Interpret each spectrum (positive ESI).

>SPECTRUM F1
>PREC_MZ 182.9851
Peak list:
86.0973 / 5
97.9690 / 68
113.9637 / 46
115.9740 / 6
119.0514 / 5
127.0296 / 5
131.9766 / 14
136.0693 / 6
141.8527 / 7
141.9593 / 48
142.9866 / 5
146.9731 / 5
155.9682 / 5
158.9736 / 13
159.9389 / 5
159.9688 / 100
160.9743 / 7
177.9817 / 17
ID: Reads as inorganic or metal-containing ion. (p = 0.80). tR 1.6 min.

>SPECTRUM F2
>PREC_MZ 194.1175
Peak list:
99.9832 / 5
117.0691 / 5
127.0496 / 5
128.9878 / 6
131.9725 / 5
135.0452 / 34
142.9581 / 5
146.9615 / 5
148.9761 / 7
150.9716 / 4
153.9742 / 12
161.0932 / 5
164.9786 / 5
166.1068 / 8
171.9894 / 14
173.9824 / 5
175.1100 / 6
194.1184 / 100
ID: Not annotated. tR 1.6 min.

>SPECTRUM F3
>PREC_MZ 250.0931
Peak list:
84.0798 / 5
86.0259 / 9
86.0941 / 4
98.9736 / 6
120.0824 / 6
125.0732 / 6
136.0613 / 100 C5H6N5+ (loss of C5H6O3)
137.0606 / 15
163.0744 / 10 C8H9N3O+•
168.9281 / 8
168.9511 / 6
197.0039 / 6
204.1360 / 6
207.0151 / 12
210.9598 / 6
216.9503 / 6
221.1262 / 7
250.0928 / 74 C10H12N5O3+ (precursor)
ID: Tentatively Adenosine, Nc1ncnc2c1ncn2C1OC(CO)C(O)C1O or a related isomer (C10H13N5O4, [M+H-H2O]+). (p = 0.51). tR 1.7 min.

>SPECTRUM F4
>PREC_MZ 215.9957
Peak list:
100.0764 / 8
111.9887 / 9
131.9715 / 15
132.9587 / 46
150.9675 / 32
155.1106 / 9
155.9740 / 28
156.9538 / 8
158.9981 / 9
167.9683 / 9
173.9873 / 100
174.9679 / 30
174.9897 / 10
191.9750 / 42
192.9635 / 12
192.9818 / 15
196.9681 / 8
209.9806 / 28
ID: Reads as inorganic or metal-containing ion. (p = 0.80). tR 1.7 min.

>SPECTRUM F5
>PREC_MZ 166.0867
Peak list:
84.9585 / 30
103.0755 / 10
120.0813 / 100 C8H10N+ (loss of CH2O2)
121.0870 / 15
124.0280 / 14
124.0872 / 8
125.9912 / 13
133.0645 / 7
143.9963 / 10
158.0333 / 11
162.0007 / 14
166.0858 / 62 C9H12NO2+ (precursor)
ID: Likely formula C9H11NO2 ([M+H]+, ion C9H12NO2+). (p = 0.74). tR 1.7 min.
Chance of each structure for C9H11NO2 [M+H]+: Phenylalanine, NC(Cc1ccccc1)C(=O)O 0.17; other 0.83

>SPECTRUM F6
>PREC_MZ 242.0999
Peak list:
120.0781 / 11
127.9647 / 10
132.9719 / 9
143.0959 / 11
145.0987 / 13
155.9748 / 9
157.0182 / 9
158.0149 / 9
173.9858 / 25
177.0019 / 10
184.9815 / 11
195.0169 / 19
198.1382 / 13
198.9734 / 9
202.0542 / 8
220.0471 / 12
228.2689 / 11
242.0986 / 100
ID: Composition C9H17NNaO5+; not identified further. This ion alone may not settle the call. tR 1.7 min.

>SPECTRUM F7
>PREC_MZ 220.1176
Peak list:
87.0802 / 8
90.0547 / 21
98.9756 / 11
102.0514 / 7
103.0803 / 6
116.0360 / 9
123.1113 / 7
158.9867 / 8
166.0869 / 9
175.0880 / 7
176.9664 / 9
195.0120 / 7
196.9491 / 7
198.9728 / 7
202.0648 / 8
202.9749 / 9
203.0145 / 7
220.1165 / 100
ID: Likely formula C9H17NO5 ([M+H]+, ion C9H18NO5+). tR 1.7 min.

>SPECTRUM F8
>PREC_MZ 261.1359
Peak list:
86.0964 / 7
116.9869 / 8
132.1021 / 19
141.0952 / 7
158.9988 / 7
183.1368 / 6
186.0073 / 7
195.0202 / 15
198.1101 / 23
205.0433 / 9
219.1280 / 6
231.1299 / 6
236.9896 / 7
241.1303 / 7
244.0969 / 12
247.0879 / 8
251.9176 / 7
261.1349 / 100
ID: No confident match or formula. tR 1.8 min.

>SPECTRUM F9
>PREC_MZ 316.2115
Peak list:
84.0809 / 2 C5H10N+
102.0905 / 27 C5H12NO+
123.1154 / 8 C9H15+ (loss of C7H15NO5)
124.1200 / 2
129.1043 / 2
149.0560 / 2
173.0241 / 2
175.0312 / 2
190.1248 / 2
204.1151 / 2
213.1175 / 3
221.9514 / 2
246.1505 / 2
268.0878 / 2
290.1314 / 2
306.1339 / 2
310.2246 / 2
316.2114 / 100 C16H30NO5+ (precursor)
ID: Best ion formula, uncertain: C16H30NO5+. (p = 0.57). tR 1.9 min.
Chance of each structure for C16H29NO5 [M+H]+: COC(=O)CCC(=O)OCCN1C(C)(C)CC(O)CC1(C)C 0.38; other 0.62

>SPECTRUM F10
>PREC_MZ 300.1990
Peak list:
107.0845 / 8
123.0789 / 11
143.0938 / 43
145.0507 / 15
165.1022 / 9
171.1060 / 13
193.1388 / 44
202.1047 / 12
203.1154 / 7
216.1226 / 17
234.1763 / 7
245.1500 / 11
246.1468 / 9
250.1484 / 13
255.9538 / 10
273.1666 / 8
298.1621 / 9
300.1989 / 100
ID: No annotation. tR 1.9 min.

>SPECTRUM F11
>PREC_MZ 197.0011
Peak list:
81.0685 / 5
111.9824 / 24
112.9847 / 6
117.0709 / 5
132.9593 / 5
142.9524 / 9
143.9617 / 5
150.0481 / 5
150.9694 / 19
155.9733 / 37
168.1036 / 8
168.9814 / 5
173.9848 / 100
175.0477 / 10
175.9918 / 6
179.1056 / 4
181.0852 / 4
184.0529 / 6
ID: Reads as inorganic or metal-containing ion. (p = 0.80). tR 2.0 min.

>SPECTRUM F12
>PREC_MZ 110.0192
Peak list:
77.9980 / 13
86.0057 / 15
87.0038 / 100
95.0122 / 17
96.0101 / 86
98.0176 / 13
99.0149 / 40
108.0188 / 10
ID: Likely magnesium adduct ion: MgC2H7O2Na+. (p = 0.81). tR 2.0 min.

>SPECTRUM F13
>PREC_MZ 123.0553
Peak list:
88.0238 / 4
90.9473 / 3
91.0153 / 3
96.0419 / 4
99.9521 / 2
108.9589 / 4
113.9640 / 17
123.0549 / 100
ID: Best ion formula, uncertain: C6H7N2O+. This scan alone may not settle the call. tR 2.0 min.

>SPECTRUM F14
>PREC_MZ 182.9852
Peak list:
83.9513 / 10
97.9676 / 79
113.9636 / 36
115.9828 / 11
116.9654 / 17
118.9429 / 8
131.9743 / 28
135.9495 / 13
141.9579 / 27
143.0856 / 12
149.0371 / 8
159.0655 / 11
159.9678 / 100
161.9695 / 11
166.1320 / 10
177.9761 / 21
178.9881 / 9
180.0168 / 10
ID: Reads as inorganic or metal-containing ion. (p = 0.80). tR 2.2 min.

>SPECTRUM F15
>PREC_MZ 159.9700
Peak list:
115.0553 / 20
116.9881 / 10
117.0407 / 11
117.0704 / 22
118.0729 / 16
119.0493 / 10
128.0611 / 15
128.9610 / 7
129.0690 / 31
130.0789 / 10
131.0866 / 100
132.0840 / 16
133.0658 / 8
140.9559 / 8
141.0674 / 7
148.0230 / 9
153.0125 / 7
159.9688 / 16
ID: Not annotated. tR 2.2 min.

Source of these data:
Acquired on: maXis
Run type: pooled QC
Title: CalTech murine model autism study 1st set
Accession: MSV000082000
